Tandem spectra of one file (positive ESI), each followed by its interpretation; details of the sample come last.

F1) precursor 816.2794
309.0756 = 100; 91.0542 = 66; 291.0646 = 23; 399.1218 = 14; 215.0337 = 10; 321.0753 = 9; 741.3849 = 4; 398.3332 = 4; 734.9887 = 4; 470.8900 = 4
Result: Ion formula probably C50H42NO10+. RT = 6.9 min.
Possible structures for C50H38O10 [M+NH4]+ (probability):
  O=C(Cc1ccccc1)Oc1c(OC(=O)Cc2ccccc2)c(-c2ccc(O)cc2)c(OC(=O)Cc2ccccc2)c(OC(=O)Cc2ccccc2)c1-c1ccc(O)cc1: 45%
  something else: 55%
Annotated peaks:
  91.0542: C7H7+
  215.0337: C12H7O4+
  291.0646: C18H11O4+
  309.0756: C18H13O5+
  321.0753: C19H13O5+
  399.1218: C25H19O5+

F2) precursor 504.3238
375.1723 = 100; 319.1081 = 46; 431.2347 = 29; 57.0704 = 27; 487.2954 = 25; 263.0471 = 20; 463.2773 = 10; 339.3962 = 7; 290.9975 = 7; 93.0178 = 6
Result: Tentatively CC(C)(C)c1cc2c(c(C(C)(C)C)c1)OP(=O)(O)Oc1c(cc(C(C)(C)C)cc1C(C)(C)C)C2 (C29H43O4P, [M+NH4]+). RT = 7.3 min.
Possible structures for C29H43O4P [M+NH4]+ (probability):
  CC(C)(C)c1cc2c(c(C(C)(C)C)c1)OP(=O)(O)Oc1c(cc(C(C)(C)C)cc1C(C)(C)C)C2: 61%
  something else: 39%
Annotated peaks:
  57.0704: C4H9+
  263.0471: C13H12O4P+
  375.1723: C21H28O4P+ (loss of C8H19N)
  431.2347: C25H36O4P+ (loss of C4H11N)

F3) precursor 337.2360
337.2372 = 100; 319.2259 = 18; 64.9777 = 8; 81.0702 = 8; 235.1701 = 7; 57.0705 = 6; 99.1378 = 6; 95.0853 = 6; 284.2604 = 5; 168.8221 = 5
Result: Losses from the precursor: H2O to 319.2259. By mass alone: 95.0853 C7H11+, 81.0702 C6H9+. No confident formula. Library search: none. RT = 6.9 min

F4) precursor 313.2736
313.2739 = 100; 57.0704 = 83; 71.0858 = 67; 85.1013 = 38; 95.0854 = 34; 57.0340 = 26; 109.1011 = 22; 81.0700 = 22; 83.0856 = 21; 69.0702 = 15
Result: Likely the lipid MG 16:0 (C19H38O4, [M+H-H2O]+). RT = 7.8 min.
Annotated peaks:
  57.0340: C3H5O+
  57.0704: C4H9+
  69.0702: C5H9+
  71.0858: C5H11+
  81.0700: C6H9+
  83.0856: C6H11+
  85.1013: C6H13+
  95.0854: C7H11+
  109.1011: C8H13+
  313.2739: C19H37O3+ (precursor)

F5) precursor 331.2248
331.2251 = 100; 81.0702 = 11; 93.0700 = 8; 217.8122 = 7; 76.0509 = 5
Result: A weak lead: FA 18:3;O methyl ester, C19H32O3, [M+Na]+. This ion alone may not settle the call. RT = 7.5 min.
Annotated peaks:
  81.0702: C6H9+
  93.0700: C7H9+
  331.2251: C19H32NaO3+ (precursor)

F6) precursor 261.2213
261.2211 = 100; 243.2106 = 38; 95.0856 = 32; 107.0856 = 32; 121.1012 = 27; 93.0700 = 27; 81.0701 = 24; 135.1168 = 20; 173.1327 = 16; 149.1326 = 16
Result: A weak lead: FA 18:3, C18H30O2, [M+H-H2O]+. RT = 6.8 min.
Annotated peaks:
  81.0701: C6H9+ (loss of C12H20O)
  93.0700: C7H9+ (loss of C11H20O)
  95.0856: C7H11+ (loss of C11H18O)
  107.0856: C8H11+ (loss of C10H18O)
  121.1012: C9H13+ (loss of C9H16O)
  135.1168: C10H15+ (loss of C8H14O)
  149.1326: C11H17+ (loss of C7H12O)
  173.1327: C13H17+ (loss of C5H12O)
  243.2106: C18H27+ (loss of H2O)
  261.2211: C18H29O+ (precursor)

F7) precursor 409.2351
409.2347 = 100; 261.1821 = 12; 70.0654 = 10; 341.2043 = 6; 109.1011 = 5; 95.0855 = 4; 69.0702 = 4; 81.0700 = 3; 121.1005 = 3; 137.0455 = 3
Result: By mass alone: 137.0455 C5H5N4O+, 109.1011 C8H13+, 95.0855 C7H11+, 81.0700 C6H9+, 70.0654 C4H8N+, 69.0702 C5H9+. Often a marker: 70.0654 (proline immonium); isomers are possible. No confident formula. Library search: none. RT = 7.0 min

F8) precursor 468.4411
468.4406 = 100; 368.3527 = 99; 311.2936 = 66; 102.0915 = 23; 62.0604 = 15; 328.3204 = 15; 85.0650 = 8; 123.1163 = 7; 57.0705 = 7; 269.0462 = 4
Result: Likely CCCCCCCCCCCCCCCCCC(=O)OCCN1C(C)(C)CC(O)CC1(C)C or a close isomer (C29H57NO3, [M+H]+). Likely class: Fatty Acyls. RT = 8.1 min.
Possible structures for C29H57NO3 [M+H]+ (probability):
  CCCCCCCCCCCCCCCCCC(=O)OCCN1C(C)(C)CC(O)CC1(C)C: 72%
  something else: 28%
Annotated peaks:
  57.0705: C4H9+
  62.0604: C2H8NO+
  85.0650: C5H9O+
  102.0915: C5H12NO+
  123.1163: C9H15+
  328.3204: C20H42NO2+ (loss of C9H16O)
  368.3527: C23H46NO2+ (loss of C6H12O)
  468.4406: C29H58NO3+ (precursor)

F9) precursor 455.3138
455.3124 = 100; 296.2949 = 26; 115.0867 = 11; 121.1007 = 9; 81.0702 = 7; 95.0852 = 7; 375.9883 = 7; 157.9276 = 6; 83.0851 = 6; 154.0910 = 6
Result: By mass alone: 115.0867 C5H11N2O+, 95.0852 C7H11+, 83.0851 C6H11+, 81.0702 C6H9+. No confident formula. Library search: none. RT = 6.7 min

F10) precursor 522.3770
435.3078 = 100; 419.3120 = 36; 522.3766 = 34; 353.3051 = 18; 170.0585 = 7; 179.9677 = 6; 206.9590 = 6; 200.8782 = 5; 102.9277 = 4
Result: Ion formula probably C28H53NNaO6+. A better scan would help confirm this. RT = 6.8 min.
Annotated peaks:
  353.3051: C22H41O3+ (loss of C6H12NNaO3)
  435.3078: C24H44NaO5+ (loss of C4H9NO)
  522.3766: C28H53NNaO6+ (precursor)

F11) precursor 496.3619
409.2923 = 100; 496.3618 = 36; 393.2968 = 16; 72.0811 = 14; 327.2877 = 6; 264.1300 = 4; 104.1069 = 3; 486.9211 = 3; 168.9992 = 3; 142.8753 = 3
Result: Ion formula probably C26H51NNaO6+. A better scan would help confirm this. RT = 6.6 min.
Annotated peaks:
  72.0811: C4H10N+
  393.2968: C22H42NaO4+ (loss of C4H9NO2)
  409.2923: C22H42NaO5+ (loss of C4H9NO)
  496.3618: C26H51NNaO6+ (precursor)

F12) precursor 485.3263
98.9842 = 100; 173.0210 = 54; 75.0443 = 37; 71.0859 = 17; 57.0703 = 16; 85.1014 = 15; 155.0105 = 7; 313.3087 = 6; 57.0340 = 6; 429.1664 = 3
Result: Ion formula probably C30H45O5+. This ion alone may not settle the call. Some main peaks are unassigned, so the spectrum may be mixed. RT = 6.7 min

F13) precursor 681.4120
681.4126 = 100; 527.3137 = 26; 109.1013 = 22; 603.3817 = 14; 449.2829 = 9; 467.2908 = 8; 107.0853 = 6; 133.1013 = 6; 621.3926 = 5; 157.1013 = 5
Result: Likely Fucoxanthin, CC(=O)OC1CC(C)(C)C(=C=CC(C)=CC=CC(C)=CC=CC=C(C)C=CC=C(C)C(=O)CC23OC2(C)CC(O)CC3(C)C)C(C)(O)C1 (C42H58O6, [M+Na]+). Likely class: Prenol lipids. RT = 7.9 min.
Possible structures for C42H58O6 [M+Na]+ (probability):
  Fucoxanthin, CC(=O)OC1CC(C)(C)C(=C=CC(C)=CC=CC(C)=CC=CC=C(C)C=CC=C(C)C(=O)CC23OC2(C)CC(O)CC3(C)C)C(C)(O)C1: 80%
  something else: 20%
Annotated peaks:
  107.0853: C8H11+
  109.1013: C8H13+
  133.1013: C10H13+
  157.1013: C12H13+
  527.3137: C33H44NaO4+ (loss of C9H14O2)
  603.3817: C40H52NaO3+ (loss of C2H6O3)
  621.3926: C40H54NaO4+ (loss of C2H4O2)
  681.4126: C42H58NaO6+ (precursor)

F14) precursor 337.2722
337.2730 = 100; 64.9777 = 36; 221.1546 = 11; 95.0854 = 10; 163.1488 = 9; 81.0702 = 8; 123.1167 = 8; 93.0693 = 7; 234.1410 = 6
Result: By mass alone: 123.1167 C9H15+, 95.0854 C7H11+, 81.0702 C6H9+. No confident formula. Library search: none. RT = 7.4 min

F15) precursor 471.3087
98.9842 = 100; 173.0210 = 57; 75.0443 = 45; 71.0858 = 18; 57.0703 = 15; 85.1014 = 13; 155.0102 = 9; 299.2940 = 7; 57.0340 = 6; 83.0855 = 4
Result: A weak lead: LPG O-16:0, C22H47O8P, [M+H]+. RT = 6.6 min.
Annotated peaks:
  57.0340: C3H5O+
  57.0703: C4H9+
  71.0858: C5H11+
  75.0443: C3H7O2+
  85.1014: C6H13+
  98.9842: H4O4P+
  155.0102: C3H8O5P+
  173.0210: C3H10O6P+
  299.2940: C19H39O2+ (loss of C3H9O6P)

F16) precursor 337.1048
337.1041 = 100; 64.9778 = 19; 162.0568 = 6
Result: Ion formula probably C18H18NaO5+. A better scan would help confirm this. RT = 6.7 min

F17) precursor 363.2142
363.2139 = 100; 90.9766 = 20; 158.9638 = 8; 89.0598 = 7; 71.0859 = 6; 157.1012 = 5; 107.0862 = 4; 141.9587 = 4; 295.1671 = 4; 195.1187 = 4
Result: Ion formula C19H32NaO5+; adduct and structure open. This ion alone may not settle the call. RT = 6.9 min

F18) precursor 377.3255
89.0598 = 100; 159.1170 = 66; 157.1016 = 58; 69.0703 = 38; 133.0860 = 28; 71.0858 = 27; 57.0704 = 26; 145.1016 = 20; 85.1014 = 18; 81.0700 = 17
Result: By mass alone: 159.1170 C12H15+, 157.1016 C12H13+, 145.1016 C11H13+, 133.0860 C6H13O3+, 89.0598 C4H9O2+, 85.1014 C6H13+, 81.0700 C6H9+, 71.0858 C5H11+, 69.0703 C5H9+. Often a marker: 133.0860 (polyethylene glycol unit), 89.0598 (polyethylene glycol unit); isomers are possible. No confident formula. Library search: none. RT = 7.6 min

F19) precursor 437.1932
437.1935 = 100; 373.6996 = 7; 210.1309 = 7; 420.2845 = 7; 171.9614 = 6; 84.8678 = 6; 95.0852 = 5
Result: Ion formula probably C24H30NaO6+. A better scan would help confirm this. RT = 8.2 min

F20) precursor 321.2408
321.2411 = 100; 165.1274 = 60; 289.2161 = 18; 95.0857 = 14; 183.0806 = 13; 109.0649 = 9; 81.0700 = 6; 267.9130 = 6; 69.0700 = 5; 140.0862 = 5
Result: By mass alone: 165.1274 C11H17O+, 109.0649 C7H9O+, 95.0857 C7H11+, 81.0700 C6H9+, 69.0700 C5H9+. No confident formula. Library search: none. RT = 7.1 min

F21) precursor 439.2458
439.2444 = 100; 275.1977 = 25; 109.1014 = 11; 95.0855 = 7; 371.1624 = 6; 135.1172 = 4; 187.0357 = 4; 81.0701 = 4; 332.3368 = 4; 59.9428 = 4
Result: Ion formula probably C25H36NaO5+. A better scan would help confirm this. RT = 6.5 min.
Possible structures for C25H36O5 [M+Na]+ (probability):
  manoalide, CC(=CCCC1=CCC(C2=CC(=O)OC2O)OC1O)CCC1=C(C)CCCC1(C)C: 22%
  something else: 78%
Annotated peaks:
  81.0701: C6H9+
  95.0855: C7H11+
  109.1014: C8H13+
  135.1172: C10H15+
  275.1977: C16H28NaO2+ (loss of C9H8O3)
  439.2444: C25H36NaO5+ (precursor)

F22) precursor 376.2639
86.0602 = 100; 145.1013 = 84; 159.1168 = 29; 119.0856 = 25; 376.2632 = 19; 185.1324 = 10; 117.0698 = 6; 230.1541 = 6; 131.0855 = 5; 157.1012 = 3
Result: Ion formula probably C26H34NO+. RT = 7.4 min.
Annotated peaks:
  86.0602: C4H8NO+
  117.0698: C9H9+
  119.0856: C9H11+
  131.0855: C10H11+
  145.1013: C11H13+
  159.1168: C12H15+
  185.1324: C14H17+ (loss of C12H17NO)
  230.1541: C15H20NO+ (loss of C11H14)
  376.2632: C26H34NO+ (precursor)

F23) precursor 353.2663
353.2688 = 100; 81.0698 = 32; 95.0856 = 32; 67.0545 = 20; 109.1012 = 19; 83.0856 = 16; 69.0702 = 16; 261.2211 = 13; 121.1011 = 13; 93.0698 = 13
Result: By mass alone: 121.1011 C9H13+, 109.1012 C8H13+, 95.0856 C7H11+, 93.0698 C7H9+, 83.0856 C6H11+, 81.0698 C6H9+, 69.0702 C5H9+, 67.0545 C5H7+. Ranked ion formulas (unconfirmed): C19H38NaO4+ 0.12. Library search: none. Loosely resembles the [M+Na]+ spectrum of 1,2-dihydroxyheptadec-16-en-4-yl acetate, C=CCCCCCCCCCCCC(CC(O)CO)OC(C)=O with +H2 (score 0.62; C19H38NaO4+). RT = 6.9 min

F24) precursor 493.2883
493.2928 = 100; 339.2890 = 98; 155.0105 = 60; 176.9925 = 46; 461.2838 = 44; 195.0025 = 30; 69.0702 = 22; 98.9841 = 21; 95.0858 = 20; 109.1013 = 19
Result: By mass alone: 109.1013 C8H13+, 95.0858 C7H11+, 69.0702 C5H9+. No confident formula. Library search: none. RT = 6.5 min

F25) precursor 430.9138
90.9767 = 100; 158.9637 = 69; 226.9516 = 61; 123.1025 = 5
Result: Probably not a sample metabolite as such: salt cluster ion, C6H6O12Na7+. RT = 8.1 min

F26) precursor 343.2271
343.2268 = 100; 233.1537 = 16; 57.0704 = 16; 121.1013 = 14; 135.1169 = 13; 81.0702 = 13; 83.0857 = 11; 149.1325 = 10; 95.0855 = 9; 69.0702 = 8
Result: Ion formula probably C22H31O3+. RT = 7.5 min.
Annotated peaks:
  57.0704: C4H9+
  69.0702: C5H9+
  81.0702: C6H9+
  83.0857: C6H11+
  95.0855: C7H11+
  121.1013: C9H13+
  135.1169: C10H15+
  149.1325: C11H17+ (loss of C11H14O3)
  233.1537: C15H21O2+ (loss of C7H10O)
  343.2268: C22H31O3+ (precursor)

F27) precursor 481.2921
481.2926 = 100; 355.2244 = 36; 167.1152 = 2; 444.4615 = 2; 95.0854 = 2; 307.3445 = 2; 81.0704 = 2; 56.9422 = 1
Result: C28H42NaO5+; most likely C28H42O5 as [M+Na]+. No structure assigned. Likely class: Prenol lipids. RT = 7.8 min.
Possible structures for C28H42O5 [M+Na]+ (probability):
  Chaxine B, CC(C)C(C)C=CC(C)C1CCC2C(=CC(=O)OC3(C)CCC(O)CC3=O)C(=O)CCC21C: 30%
  CC(C)C(C)C=CC(C)C1CCC2C(=CC(=O)OC3CCC(C)(O)C(=O)C3)C(=O)CCC21C: 5%
  something else: 65%
Annotated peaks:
  81.0704: C6H9+
  95.0854: C7H11+
  355.2244: C21H32NaO3+ (loss of C7H10O2)
  481.2926: C28H42NaO5+ (precursor)

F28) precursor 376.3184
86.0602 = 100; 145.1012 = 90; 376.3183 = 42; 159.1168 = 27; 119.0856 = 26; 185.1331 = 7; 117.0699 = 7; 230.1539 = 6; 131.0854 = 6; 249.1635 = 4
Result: By mass alone: 159.1168 C12H15+, 145.1012 C11H13+, 131.0854 C10H11+, 119.0856 C9H11+, 117.0699 C9H9+, 86.0602 C4H8NO+. No confident formula. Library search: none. RT = 7.4 min

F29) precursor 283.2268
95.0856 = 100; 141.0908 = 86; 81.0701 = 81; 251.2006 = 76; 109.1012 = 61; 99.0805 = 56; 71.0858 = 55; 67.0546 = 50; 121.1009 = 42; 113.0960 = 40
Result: A weak lead: FA 16:2;O methyl ester, C17H30O3, [M+H]+. RT = 7.1 min.
Annotated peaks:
  67.0546: C5H7+
  71.0858: C5H11+
  81.0701: C6H9+
  95.0856: C7H11+ (loss of C10H20O3)
  99.0805: C6H11O+ (loss of C11H20O2)
  109.1012: C8H13+ (loss of C9H18O3)
  113.0960: C7H13O+ (loss of C10H18O2)
  121.1009: C9H13+ (loss of C8H18O3)
  141.0908: C8H13O2+ (loss of C9H18O)
  251.2006: C16H27O2+ (loss of CH4O)

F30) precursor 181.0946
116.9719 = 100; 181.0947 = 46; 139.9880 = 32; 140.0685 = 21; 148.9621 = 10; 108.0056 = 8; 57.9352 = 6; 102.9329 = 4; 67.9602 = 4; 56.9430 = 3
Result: Ion formula probably C7H14N2NaO2+. Some main peaks are unassigned, so the spectrum may be mixed. RT = 8.0 min

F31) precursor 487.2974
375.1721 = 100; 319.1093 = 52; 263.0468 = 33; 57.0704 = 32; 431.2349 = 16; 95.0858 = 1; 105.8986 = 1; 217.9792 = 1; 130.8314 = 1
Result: Tentatively CC(C)(C)c1cc2c(c(C(C)(C)C)c1)OP(=O)(O)Oc1c(cc(C(C)(C)C)cc1C(C)(C)C)C2 (C29H43O4P, [M+H]+). Likely class: Organic phosphoric acids and derivatives. RT = 7.3 min.
Possible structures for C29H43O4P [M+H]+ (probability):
  CC(C)(C)c1cc2c(c(C(C)(C)C)c1)OP(=O)(O)Oc1c(cc(C(C)(C)C)cc1C(C)(C)C)C2: 54%
  CC(C)(C)c1ccc2c(C(C)(C)C)c1Cc1c(C(C)(C)C)ccc(c1C(C)(C)C)OP(=O)(O)O2: 4%
  COP1(=O)Oc2c(cc(C(C)(C)C)cc2C(C)(C)C)-c2cc(C(C)(C)C)cc(C(C)(C)C)c2O1: 4%
  CC(C)(C)c1cc2c(c(C(C)(C)C)c1)Cc1c(cc(C(C)(C)C)cc1C(C)(C)C)OP(=O)(O)O2: 4%
  something else: 34%
Annotated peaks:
  57.0704: C4H9+
  263.0468: C13H12O4P+
  319.1093: C17H20O4P+ (loss of C12H24)
  375.1721: C21H28O4P+ (loss of C8H16)
  431.2349: C25H36O4P+ (loss of C4H8)

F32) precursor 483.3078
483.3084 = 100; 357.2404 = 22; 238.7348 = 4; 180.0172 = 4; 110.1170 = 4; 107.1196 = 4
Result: Ion formula probably C28H44NaO5+. This ion alone may not settle the call. RT = 8.0 min.
Annotated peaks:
  357.2404: C21H34NaO3+ (loss of C7H10O2)
  483.3084: C28H44NaO5+ (precursor)

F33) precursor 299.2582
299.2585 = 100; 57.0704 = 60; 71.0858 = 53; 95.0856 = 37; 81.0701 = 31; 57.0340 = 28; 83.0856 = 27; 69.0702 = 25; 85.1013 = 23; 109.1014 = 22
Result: Likely the lipid MG 15:0 (C18H36O4, [M+H-H2O]+). RT = 7.2 min.
Annotated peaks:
  57.0340: C3H5O+
  57.0704: C4H9+
  69.0702: C5H9+
  71.0858: C5H11+
  81.0701: C6H9+
  83.0856: C6H11+
  85.1013: C6H13+
  95.0856: C7H11+
  109.1014: C8H13+ (loss of C10H22O3)
  299.2585: C18H35O3+ (precursor)

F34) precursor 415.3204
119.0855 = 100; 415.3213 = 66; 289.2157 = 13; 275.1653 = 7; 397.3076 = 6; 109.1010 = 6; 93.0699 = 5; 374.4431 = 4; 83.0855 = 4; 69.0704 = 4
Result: C27H43O3+; most likely C27H42O3 as [M+H]+. No structure assigned. RT = 7.2 min.
Possible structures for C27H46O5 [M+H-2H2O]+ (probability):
  CCC1C(O)C2C(CC(O)C3(C)C(C(C)CC(C)C(=O)O)CCC23)C2(C)CCC(O)CC12: 13%
  something else: 87%
Annotated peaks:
  69.0704: C5H9+
  83.0855: C6H11+
  93.0699: C7H9+
  109.1010: C8H13+
  119.0855: C9H11+
  275.1653: C17H23O3+ (loss of C10H20)
  289.2157: C19H29O2+ (loss of C8H14O)
  415.3213: C27H43O3+ (precursor)

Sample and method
Source given for the study: environmental samples
Instrument: Q Exactive
Study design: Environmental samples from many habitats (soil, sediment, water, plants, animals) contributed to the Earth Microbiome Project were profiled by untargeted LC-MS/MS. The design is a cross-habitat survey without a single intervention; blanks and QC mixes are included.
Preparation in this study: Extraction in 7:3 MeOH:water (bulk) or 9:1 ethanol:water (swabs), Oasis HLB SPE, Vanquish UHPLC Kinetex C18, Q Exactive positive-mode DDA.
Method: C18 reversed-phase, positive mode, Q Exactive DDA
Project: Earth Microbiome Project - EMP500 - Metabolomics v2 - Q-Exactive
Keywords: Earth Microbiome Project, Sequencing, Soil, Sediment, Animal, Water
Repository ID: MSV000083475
